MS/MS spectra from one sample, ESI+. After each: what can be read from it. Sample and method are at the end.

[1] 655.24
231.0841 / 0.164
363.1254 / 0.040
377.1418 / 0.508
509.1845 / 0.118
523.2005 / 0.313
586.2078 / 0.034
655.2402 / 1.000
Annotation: No confident formula. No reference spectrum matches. RT = 1.7 min

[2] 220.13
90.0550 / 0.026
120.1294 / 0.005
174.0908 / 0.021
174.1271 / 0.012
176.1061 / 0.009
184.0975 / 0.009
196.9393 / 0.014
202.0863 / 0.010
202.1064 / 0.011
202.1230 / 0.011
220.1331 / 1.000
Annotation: Fragments with one fitting formula: 90.0550 C3H8NO2+. No confident formula. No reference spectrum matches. RT = 1.8 min

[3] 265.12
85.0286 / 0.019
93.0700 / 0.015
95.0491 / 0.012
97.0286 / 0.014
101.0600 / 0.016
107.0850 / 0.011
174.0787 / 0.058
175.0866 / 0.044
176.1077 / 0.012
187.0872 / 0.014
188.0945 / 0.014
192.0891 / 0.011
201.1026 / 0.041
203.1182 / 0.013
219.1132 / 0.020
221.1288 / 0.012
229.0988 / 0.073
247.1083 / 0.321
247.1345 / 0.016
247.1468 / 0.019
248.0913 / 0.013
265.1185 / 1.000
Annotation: Fragments with one fitting formula: 101.0600 C5H9O2+, 85.0286 C4H5O2+. No confident formula. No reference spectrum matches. RT = 1.9 min

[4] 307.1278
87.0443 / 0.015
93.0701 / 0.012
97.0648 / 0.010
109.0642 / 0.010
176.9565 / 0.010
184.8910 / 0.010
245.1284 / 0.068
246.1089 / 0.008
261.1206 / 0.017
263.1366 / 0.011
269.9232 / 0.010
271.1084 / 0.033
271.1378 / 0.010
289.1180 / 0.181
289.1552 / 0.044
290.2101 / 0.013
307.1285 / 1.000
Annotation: Fragments with one fitting formula: 97.0648 C6H9O+, 93.0701 C7H9+, 87.0443 C4H7O2+. No confident formula. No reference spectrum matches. RT = 1.9 min

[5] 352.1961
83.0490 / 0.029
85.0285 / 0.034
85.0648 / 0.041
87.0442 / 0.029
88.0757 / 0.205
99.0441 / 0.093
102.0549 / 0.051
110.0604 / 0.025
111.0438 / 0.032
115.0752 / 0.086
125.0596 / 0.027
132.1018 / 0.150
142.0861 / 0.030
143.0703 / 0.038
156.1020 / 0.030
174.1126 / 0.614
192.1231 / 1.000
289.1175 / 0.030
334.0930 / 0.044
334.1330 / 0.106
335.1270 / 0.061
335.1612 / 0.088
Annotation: Fragments with one fitting formula: 174.1126 C8H16NO3+, 132.1018 C6H14NO2+, 115.0752 C6H11O2+, 102.0549 C4H8NO2+, 99.0441 C5H7O2+, 88.0757 C4H10NO+. No confident formula. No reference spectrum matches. RT = 1.9 min

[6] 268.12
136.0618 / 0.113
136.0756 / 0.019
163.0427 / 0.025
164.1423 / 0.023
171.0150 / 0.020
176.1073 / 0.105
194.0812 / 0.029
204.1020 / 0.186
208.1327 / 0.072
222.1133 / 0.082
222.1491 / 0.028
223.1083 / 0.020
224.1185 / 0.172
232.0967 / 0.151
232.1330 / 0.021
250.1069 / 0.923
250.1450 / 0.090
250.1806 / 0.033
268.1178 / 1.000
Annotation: Likely calcium adduct ion: CaC10H23NO3Na+. RT = 2.0 min

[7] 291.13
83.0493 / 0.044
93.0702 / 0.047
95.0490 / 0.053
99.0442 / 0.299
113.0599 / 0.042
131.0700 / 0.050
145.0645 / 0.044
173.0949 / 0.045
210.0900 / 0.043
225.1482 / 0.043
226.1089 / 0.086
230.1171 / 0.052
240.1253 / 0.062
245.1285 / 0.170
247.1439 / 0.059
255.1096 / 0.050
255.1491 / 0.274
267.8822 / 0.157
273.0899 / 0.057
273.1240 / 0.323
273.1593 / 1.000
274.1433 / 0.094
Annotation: Fragments with one fitting formula: 131.0700 C6H11O3+, 99.0442 C5H7O2+, 95.0490 C6H7O+. No confident formula. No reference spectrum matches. RT = 2.0 min

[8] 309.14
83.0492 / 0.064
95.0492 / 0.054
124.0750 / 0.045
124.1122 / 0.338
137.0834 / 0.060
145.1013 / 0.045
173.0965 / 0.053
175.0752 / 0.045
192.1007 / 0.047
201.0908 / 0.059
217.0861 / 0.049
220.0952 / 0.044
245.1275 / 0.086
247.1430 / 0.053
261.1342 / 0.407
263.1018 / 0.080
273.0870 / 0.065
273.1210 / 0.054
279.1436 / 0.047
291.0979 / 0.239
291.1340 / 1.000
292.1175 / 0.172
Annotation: Fragments with one fitting formula: 124.1122 C8H14N+, 95.0492 C6H7O+, 83.0492 C5H7O+. No confident formula. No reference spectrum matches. RT = 2.0 min

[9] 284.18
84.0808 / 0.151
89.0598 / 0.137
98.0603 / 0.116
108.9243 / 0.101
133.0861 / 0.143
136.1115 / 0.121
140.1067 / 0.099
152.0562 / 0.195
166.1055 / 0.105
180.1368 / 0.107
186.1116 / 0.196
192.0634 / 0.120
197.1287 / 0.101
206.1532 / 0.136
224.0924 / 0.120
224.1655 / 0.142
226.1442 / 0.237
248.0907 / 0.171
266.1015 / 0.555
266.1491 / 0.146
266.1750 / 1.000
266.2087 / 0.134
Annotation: Fragments with one fitting formula: 136.1115 C9H14N+, 133.0861 C6H13O3+, 98.0603 C5H8NO+, 89.0598 C4H9O2+, 84.0808 C5H10N+. No confident formula. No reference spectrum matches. RT = 2.0 min

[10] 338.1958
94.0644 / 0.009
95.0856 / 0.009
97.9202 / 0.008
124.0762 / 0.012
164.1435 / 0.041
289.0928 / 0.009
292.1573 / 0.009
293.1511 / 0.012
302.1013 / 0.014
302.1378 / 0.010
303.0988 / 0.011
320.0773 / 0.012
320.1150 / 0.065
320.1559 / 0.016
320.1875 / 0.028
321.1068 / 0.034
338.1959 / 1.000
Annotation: Fragments with one fitting formula: 164.1435 C11H18N+, 124.0762 C7H10NO+, 95.0856 C7H11+. No confident formula. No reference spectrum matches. RT = 2.0 min

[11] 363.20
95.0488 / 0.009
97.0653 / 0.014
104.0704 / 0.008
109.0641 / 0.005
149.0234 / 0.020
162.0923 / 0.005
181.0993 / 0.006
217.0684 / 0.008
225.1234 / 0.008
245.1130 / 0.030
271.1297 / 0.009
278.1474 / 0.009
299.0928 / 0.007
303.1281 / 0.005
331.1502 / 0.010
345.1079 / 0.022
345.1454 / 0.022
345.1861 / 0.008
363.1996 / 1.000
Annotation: Fragments with one fitting formula: 104.0704 C4H10NO2+, 97.0653 C6H9O+. No confident formula. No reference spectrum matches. RT = 2.1 min

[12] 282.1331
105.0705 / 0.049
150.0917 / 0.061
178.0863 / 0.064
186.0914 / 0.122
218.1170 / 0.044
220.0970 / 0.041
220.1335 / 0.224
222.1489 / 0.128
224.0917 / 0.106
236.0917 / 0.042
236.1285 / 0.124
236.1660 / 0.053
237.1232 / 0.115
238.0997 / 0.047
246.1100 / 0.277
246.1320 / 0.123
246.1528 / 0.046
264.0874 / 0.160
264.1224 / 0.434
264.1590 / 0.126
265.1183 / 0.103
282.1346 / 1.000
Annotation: Fragments with one fitting formula: 150.0917 C9H12NO+, 105.0705 C8H9+. No confident formula. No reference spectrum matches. RT = 2.1 min

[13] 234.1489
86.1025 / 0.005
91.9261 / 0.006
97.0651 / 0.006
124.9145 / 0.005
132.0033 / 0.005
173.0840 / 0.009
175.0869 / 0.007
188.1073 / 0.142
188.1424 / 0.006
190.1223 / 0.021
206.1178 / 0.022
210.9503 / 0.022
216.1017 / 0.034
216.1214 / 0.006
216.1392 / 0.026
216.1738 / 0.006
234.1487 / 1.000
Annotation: No confident formula. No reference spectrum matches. RT = 2.1 min

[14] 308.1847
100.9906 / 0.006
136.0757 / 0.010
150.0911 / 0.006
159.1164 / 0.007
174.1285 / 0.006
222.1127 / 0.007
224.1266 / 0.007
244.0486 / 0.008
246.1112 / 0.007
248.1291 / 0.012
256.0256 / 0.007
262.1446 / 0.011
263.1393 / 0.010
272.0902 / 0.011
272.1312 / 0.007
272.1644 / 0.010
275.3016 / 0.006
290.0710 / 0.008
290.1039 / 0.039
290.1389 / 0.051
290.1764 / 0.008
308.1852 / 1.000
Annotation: Fragments with one fitting formula: 174.1285 C12H16N+, 159.1164 C12H15+, 150.0911 C9H12NO+, 136.0757 C8H10NO+. No confident formula. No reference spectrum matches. RT = 2.1 min

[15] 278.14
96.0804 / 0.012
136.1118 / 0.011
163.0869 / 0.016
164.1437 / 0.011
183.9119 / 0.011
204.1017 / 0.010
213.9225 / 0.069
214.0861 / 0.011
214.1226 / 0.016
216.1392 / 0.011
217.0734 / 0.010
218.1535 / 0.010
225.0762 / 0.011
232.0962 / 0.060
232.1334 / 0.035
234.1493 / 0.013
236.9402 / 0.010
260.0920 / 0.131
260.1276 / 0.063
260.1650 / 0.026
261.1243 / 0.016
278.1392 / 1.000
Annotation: Fragments with one fitting formula: 164.1437 C11H18N+, 136.1118 C9H14N+, 96.0804 C6H10N+. No confident formula. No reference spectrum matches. RT = 2.1 min

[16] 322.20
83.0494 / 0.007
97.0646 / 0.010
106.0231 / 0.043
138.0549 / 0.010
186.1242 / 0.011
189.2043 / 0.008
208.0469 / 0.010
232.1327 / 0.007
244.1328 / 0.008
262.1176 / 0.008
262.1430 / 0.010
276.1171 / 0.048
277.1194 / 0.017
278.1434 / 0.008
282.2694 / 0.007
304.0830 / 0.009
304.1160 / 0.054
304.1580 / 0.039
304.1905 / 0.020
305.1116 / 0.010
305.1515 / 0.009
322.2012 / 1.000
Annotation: Fragments with one fitting formula: 138.0549 C7H8NO2+, 97.0646 C6H9O+, 83.0494 C5H7O+. No confident formula. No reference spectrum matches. RT = 2.2 min

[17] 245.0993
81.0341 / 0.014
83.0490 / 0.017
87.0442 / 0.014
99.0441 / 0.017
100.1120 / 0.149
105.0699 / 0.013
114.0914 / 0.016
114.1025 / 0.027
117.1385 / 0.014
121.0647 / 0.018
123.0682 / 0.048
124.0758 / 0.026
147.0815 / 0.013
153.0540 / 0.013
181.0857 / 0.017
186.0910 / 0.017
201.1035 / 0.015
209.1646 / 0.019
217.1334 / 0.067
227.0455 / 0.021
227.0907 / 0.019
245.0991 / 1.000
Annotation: Fragments with one fitting formula: 124.0758 C7H10NO+, 121.0647 C8H9O+, 114.1025 C5H12N3+, 114.0914 C6H12NO+, 105.0699 C8H9+, 87.0442 C4H7O2+, 83.0490 C5H7O+, 81.0341 C5H5O+. No confident formula. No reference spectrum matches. RT = 2.2 min

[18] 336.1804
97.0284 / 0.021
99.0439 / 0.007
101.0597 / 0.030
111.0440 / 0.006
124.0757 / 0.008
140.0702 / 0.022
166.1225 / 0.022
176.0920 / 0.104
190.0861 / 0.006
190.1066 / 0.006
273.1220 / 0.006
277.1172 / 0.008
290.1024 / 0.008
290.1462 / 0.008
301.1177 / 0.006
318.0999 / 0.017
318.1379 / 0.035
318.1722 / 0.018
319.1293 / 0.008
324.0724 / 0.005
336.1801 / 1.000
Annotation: Fragments with one fitting formula: 166.1225 C10H16NO+, 124.0757 C7H10NO+, 111.0440 C6H7O2+, 101.0597 C5H9O2+, 99.0439 C5H7O2+, 97.0284 C5H5O2+. No confident formula. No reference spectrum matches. RT = 2.2 min

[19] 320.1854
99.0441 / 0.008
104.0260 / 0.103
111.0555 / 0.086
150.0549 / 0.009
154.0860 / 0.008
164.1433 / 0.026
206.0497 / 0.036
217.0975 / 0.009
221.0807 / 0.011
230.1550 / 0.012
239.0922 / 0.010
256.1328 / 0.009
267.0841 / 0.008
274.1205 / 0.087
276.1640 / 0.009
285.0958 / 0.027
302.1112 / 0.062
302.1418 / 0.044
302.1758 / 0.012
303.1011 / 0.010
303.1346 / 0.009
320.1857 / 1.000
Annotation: Fragments with one fitting formula: 164.1433 C11H18N+, 111.0555 C5H7N2O+, 99.0441 C5H7O2+. No confident formula. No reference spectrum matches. RT = 2.2 min

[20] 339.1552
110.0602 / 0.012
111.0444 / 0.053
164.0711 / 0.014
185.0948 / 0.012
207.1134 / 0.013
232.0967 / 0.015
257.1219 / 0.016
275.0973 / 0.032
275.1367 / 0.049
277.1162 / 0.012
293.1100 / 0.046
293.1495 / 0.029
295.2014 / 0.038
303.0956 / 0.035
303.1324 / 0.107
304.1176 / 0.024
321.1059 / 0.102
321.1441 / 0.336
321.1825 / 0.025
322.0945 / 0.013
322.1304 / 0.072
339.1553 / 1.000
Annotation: Fragments with one fitting formula: 111.0444 C6H7O2+. No confident formula. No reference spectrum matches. RT = 2.2 min

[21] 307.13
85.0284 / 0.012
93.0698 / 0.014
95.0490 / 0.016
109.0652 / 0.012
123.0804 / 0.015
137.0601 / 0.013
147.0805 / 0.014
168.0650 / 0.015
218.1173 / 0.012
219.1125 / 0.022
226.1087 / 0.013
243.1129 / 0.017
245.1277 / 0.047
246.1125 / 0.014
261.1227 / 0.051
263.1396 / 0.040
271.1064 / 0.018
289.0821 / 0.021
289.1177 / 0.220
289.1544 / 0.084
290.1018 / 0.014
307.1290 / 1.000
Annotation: Fragments with one fitting formula: 137.0601 C8H9O2+, 123.0804 C8H11O+, 109.0652 C7H9O+, 95.0490 C6H7O+, 93.0698 C7H9+, 85.0284 C4H5O2+. No confident formula. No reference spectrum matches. RT = 2.2 min

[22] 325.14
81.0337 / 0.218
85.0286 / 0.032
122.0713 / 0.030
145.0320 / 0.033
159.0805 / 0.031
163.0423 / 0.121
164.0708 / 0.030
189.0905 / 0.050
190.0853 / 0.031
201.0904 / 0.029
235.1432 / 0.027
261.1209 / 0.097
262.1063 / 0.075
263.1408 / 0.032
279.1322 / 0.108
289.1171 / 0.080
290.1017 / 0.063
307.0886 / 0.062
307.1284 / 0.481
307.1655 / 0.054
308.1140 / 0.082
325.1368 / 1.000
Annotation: Fragments with one fitting formula: 122.0713 C6H8N3+, 85.0286 C4H5O2+, 81.0337 C5H5O+. No confident formula. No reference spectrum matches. RT = 2.2 min

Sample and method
Source given for the study: environmental samples
Instrument: Q Exactive
Extract: PPL solid phase extraction
Material: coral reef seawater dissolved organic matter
Setting: coral reef
Study: Coral Reef DOM - HRAMP
Tags: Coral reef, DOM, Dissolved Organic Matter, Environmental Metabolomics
